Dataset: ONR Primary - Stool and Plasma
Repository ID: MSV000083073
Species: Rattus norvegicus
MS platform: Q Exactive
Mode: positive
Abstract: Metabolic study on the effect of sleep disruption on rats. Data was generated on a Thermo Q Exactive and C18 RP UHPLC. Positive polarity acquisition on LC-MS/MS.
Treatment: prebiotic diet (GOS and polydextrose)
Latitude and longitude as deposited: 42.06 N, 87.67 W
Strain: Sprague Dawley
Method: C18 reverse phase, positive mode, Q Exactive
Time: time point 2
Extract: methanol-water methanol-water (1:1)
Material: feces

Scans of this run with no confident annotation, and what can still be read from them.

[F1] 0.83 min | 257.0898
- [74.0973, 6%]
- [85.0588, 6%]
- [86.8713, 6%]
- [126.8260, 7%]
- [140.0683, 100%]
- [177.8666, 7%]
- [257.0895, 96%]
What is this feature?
Tentative composition C12H14N2NaO3+.

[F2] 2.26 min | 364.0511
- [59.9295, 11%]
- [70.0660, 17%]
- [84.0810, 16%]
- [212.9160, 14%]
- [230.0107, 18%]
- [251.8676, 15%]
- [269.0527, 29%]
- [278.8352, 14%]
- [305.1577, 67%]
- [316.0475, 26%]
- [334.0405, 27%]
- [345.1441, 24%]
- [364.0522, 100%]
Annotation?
Mass differences fit CH2O to 334.0405, CH4S to 316.0475. Small ions: 84.0810 C5H10N+.

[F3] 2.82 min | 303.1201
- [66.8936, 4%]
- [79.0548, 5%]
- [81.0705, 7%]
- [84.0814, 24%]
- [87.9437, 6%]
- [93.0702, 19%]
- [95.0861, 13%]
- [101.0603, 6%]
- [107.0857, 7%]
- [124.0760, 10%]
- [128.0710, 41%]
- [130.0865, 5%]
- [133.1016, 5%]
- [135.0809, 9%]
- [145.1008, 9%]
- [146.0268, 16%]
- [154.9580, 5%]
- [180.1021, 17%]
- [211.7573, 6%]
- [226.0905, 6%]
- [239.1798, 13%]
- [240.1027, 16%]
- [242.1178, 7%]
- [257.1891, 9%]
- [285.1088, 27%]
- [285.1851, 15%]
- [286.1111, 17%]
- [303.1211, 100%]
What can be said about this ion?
Small ions: 135.0809 C9H11O+, 133.1016 C10H13+, 130.0865 C6H12NO2+, 128.0710 C6H10NO2+, 124.0760 C7H10NO+, 107.0857 C8H11+, 101.0603 C5H9O2+, 95.0861 C7H11+, 93.0702 C7H9+, 84.0814 C5H10N+, 81.0705 C6H9+, 79.0548 C6H7+.

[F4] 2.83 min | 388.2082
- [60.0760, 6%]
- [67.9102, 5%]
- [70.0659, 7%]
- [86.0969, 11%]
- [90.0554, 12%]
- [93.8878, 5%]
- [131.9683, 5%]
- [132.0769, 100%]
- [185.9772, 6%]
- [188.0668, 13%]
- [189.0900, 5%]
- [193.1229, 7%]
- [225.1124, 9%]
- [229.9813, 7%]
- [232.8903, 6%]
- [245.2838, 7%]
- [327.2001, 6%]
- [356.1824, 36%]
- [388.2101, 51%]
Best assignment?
Tentative formulas, best first: C17H30N3O7+, score 0.27. Mass differences fit CH4O to 356.1824. Small ions: 90.0554 C3H8NO2+, 86.0969 C5H12N+, 70.0659 C4H8N+.

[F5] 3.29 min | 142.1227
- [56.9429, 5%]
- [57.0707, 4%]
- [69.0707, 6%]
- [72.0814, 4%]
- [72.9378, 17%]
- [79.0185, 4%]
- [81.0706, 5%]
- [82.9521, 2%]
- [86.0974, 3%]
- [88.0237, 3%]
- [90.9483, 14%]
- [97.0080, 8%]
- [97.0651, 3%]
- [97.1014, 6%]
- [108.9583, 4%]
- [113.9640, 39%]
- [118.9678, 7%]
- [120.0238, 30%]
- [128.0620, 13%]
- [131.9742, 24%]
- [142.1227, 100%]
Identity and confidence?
The ion is C8H16NO+. Another ion of the same compound would help confirm this. Some main peaks are unassigned, so the spectrum may be mixed.

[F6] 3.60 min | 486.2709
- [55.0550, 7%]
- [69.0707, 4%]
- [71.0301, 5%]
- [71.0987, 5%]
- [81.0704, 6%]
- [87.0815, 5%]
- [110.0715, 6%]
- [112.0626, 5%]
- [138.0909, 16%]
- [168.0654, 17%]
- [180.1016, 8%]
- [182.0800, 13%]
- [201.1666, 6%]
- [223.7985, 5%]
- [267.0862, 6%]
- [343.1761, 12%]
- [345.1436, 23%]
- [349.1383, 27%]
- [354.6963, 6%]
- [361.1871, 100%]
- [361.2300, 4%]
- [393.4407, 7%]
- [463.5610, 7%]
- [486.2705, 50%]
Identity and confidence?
Tentative formulas, best first: C25H36N5O5+, score 0.09. Small ions: 110.0715 C5H8N3+, 81.0704 C6H9+.

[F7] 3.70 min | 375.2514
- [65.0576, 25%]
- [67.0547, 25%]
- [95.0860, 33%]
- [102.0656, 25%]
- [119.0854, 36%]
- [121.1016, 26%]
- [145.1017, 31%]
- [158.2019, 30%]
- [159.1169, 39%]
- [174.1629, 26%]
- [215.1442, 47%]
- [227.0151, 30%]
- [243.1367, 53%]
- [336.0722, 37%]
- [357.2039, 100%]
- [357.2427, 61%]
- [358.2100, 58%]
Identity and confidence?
Tentative composition C23H35O4+. A better scan would help confirm this.

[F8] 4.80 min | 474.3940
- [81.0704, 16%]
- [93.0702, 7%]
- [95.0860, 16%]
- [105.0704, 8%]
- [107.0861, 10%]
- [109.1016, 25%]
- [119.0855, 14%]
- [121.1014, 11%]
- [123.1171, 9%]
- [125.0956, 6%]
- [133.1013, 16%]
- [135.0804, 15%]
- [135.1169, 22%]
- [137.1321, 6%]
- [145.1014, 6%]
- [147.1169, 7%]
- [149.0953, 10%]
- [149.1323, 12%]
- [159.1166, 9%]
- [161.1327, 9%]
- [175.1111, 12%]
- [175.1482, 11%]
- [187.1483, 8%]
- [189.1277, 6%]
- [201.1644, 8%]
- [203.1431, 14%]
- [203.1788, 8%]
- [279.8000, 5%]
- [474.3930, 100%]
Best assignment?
C30H52NO3+; most likely C30H48O3 as [M+NH4]+. No structure assigned. Class: Prenol lipids.
Fragment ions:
- 81.0704 = C6H9+
- 93.0702 = C7H9+
- 95.0860 = C7H11+
- 105.0704 = C8H9+
- 107.0861 = C8H11+
- 109.1016 = C8H13+
- 119.0855 = C9H11+
- 121.1014 = C9H13+
- 123.1171 = C9H15+
- 125.0956 = C8H13O+
- 133.1013 = C10H13+
- 135.0804 = C9H11O+
- 135.1169 = C10H15+
- 137.1321 = C10H17+
- 145.1014 = C11H13+
- 147.1169 = C11H15+
- 149.1323 = C11H17+
- 159.1166 = C12H15+
- 161.1327 = C12H17+
- 175.1111 = C12H15O+
- 175.1482 = C13H19+
- 187.1483 = C14H19+
- 189.1277 = C13H17O+
- 201.1644 = C15H21+
- 203.1431 = C14H19O+
- 474.3930 = C30H52NO3+ precursor

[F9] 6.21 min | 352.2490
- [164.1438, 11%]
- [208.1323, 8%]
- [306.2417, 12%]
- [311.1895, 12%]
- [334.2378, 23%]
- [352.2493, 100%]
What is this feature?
Tentative composition C20H34NO4+.
Fragment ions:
- 164.1438 = C11H18N+
- 334.2378 = C20H32NO3+
- 352.2493 = C20H34NO4+ precursor

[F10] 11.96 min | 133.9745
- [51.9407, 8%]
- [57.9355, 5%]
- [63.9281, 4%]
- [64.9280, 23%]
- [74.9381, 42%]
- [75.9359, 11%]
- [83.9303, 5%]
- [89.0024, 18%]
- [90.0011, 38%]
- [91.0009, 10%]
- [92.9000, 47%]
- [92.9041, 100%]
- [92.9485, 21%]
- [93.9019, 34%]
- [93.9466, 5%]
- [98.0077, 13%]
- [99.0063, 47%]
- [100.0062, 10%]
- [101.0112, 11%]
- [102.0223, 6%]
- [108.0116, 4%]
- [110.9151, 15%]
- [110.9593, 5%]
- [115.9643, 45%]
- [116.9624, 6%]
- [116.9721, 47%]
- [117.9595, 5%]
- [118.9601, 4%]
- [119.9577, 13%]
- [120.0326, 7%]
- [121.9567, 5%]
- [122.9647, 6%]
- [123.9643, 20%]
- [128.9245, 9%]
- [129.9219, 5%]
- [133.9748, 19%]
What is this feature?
Reads as inorganic or metal-containing ion.
